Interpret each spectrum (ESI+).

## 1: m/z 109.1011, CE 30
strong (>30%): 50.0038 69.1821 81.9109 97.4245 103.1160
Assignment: Best ion formula, uncertain: C8H13+. Possibly formed in the source. Much of the strong signal is not assigned to this ion. Eluted at 7.3 min.

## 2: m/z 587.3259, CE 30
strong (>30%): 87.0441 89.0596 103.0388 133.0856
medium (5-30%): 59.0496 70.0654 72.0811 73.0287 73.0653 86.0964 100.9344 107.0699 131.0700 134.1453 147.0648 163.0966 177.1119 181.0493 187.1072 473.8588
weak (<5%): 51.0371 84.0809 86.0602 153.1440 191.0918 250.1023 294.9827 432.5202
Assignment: Low-mass fragments fit 103.0388 C4H7O3+, 89.0596 C4H9O2+, 87.0441 C4H7O2+. Commonly read as 89.0596 (polyethylene glycol unit), though other structures fit. No formula scored well. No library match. Eluted at 7.3 min.

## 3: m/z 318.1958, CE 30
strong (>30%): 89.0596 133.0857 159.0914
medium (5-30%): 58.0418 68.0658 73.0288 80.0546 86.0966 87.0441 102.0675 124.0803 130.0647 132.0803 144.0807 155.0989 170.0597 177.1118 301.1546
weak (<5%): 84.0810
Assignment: Likely multiply charged ion. This ion alone may not settle the call. (p = 0.90). Eluted at 7.3 min.

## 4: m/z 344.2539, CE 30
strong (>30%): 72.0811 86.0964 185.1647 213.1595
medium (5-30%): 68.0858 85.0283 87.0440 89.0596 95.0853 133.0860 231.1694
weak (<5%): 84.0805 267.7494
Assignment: [M+H]+ of C17H33N3O4; a weak lead is Val-Leu-Ile, CCC(C)C(NC(=O)C(CC(C)C)NC(=O)C(N)C(C)C)C(=O)O or something close to it. Likely class: Polypeptides. (p = 0.51). Eluted at 7.2 min.
Candidates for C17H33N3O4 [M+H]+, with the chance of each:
  Val-Ile-Ile, CCC(C)C(NC(=O)C(NC(=O)C(N)C(C)C)C(C)CC)C(=O)O, p=0.06
  Val-Ile-Leu, CCC(C)C(NC(=O)C(N)C(C)C)C(=O)NC(CC(C)C)C(=O)O, p=0.04
  Val-Leu-Ile, CCC(C)C(NC(=O)C(CC(C)C)NC(=O)C(N)C(C)C)C(=O)O, p=0.03
  something else, p=0.87

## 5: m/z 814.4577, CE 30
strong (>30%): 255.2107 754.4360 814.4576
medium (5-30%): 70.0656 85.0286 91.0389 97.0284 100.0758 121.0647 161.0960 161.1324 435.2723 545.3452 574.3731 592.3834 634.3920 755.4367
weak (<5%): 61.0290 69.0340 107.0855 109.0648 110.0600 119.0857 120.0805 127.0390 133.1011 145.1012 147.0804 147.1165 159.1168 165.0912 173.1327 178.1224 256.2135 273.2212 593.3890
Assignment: Neutral losses: C2H4O2 to 754.4360. C41H68NO15+; most likely C41H67NO15 as [M+H]+. No structure assigned. Likely class: Steroids and steroid derivatives. (p = 0.74). Eluted at 7.4 min.

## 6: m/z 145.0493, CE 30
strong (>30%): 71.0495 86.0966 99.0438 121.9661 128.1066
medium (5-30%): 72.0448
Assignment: Neutral losses: CH2O2 to 99.0438, C2H2O3 to 71.0495. Low-mass fragments fit 99.0438 C5H7O2+, 72.0448 C3H6NO+, 71.0495 C4H7O+. No formula scored well. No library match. The spectrum may be mixed. Eluted at 7.3 min.

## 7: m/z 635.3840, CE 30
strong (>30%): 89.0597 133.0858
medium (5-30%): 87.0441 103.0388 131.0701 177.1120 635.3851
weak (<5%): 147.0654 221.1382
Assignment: Likely HO-PEG14-OH, OCCOCCOCCOCCOCCOCCOCCOCCOCCOCCOCCOCCOCCOCCO (C28H58O15, [M+H]+). Likely class: Organooxygen compounds. (p = 0.81). Eluted at 7.4 min.
Candidates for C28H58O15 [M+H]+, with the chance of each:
  HO-PEG14-OH, OCCOCCOCCOCCOCCOCCOCCOCCOCCOCCOCCOCCOCCOCCO, p=0.81
  something else, p=0.19

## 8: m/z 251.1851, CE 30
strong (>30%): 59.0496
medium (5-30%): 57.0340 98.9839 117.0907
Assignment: [M+H]+ of C12H26O5; best candidate, uncertain: Tetrapropylene glycol, CC(O)COC(C)COC(C)COC(C)CO. Likely class: Organooxygen compounds. (p = 0.53). Eluted at 7.3 min.
Candidates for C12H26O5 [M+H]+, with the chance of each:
  Tetrapropylene glycol, CC(O)COC(C)COC(C)COC(C)CO, p=0.53
  CC(O)COCC(C)OC(C)COCC(C)O, p=0.07
  1-[2-[2-(2-hydroxypropoxy)propoxy]propoxy]propan-2-ol, CC(O)COCC(C)OCC(C)OCC(C)O, p=0.06
  3-[3-[3-(3-hydroxypropoxy)propoxy]propoxy]propan-1-ol, OCCCOCCCOCCCOCCCO, p=0.04
  something else, p=0.30

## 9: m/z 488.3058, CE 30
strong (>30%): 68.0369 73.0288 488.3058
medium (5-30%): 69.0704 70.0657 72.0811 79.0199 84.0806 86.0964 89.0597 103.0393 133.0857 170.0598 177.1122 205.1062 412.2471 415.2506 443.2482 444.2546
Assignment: Neutral losses: C2H7N to 443.2482. The ion is C21H46NO11+. This scan alone may not settle the call. (p = 0.94). Eluted at 7.2 min.

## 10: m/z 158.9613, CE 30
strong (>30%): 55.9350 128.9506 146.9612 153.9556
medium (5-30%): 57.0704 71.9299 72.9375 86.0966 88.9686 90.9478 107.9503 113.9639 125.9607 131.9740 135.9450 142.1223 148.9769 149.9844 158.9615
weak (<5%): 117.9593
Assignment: Likely inorganic or metal-containing ion. (p = 0.80). Eluted at 7.4 min.

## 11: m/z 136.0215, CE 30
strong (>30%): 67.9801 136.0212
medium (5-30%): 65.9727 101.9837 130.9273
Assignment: Likely inorganic or metal-containing ion. (p = 0.65). Eluted at 7.4 min.

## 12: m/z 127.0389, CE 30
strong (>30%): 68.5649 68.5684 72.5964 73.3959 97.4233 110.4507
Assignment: Best ion formula, uncertain: C6H7O3+. This scan alone may not settle the call. Much of the strong signal is not assigned to this ion. Eluted at 7.3 min.

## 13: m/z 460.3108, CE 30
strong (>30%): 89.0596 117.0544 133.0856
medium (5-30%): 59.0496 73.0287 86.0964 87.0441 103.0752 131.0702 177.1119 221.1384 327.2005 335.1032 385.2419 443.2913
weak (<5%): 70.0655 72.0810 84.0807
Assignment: C20H46NO10+; most likely C20H42O10 as [M+NH4]+. No structure assigned. Likely class: Organooxygen compounds. This scan alone may not settle the call. (p = 0.91). Eluted at 7.3 min.

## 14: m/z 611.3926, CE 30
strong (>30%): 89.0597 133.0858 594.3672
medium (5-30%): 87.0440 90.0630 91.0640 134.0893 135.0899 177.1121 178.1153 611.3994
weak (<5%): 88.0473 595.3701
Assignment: Neutral losses: NH3 to 594.3672. Low-mass fragments fit 133.0858 C6H13O3+, 89.0597 C4H9O2+, 87.0440 C4H7O2+. Commonly read as 133.0858 (polyethylene glycol unit), 89.0597 (polyethylene glycol unit), though other structures fit. No formula scored well. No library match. Eluted at 7.2 min.

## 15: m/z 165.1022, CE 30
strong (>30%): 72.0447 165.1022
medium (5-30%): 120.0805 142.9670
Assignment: Neutral losses: CH3NO to 120.0805. C9H13N2O+; most likely C9H12N2O as [M+H]+. No structure assigned. (p = 0.86). Eluted at 7.3 min.
Candidates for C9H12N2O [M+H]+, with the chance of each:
  NC(=O)C(N)Cc1ccccc1, p=0.30
  Fenuron, CN(C)C(=O)Nc1ccccc1, p=0.07
  something else, p=0.63

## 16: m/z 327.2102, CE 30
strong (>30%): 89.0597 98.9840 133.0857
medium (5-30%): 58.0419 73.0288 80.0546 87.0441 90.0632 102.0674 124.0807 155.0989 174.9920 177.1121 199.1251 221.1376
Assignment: Low-mass fragments fit 89.0597 C4H9O2+, 87.0441 C4H7O2+, 73.0288 C3H5O2+. Commonly read as 89.0597 (polyethylene glycol unit), though other structures fit. No formula scored well. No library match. The spectrum may be mixed. Eluted at 7.4 min.

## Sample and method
Acquired on: Thermo Scientific Q Exactive Plus
